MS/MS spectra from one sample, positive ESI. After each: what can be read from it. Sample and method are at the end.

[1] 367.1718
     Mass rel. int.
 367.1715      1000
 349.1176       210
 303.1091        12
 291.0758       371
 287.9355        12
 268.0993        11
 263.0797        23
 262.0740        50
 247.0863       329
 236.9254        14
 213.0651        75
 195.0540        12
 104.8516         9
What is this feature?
Best ion formula, uncertain: C17H28NaO7+. Another ion of the same compound would help confirm this. Retention 3.3 min.

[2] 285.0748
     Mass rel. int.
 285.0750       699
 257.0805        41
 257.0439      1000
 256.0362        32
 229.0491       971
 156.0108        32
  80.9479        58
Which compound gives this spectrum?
Likely formula C16H12O5 ([M+H]+, ion C16H13O5+). Retention 3.5 min.
Peak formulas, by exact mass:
285.0750 C16H13O5+ (precursor)
257.0805 C15H13O4+ loss of CO
257.0439 C14H9O5+ loss of C2H4
229.0491 C13H9O4+ loss of C3H4O

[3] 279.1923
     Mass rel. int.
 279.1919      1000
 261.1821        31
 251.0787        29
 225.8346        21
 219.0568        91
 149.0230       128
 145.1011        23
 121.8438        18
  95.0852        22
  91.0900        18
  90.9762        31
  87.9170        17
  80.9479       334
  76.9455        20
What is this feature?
Ion formula C15H28NaO3+; adduct and structure open. This scan alone may not settle the call. Retention 3.8 min.

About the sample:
Organism or sample type: Homo sapiens
Acquired on: Q Exactive
Sample: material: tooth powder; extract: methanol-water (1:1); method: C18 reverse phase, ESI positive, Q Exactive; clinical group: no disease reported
Data set: phase2 1000 teeth
Tags: Teeth, Stains
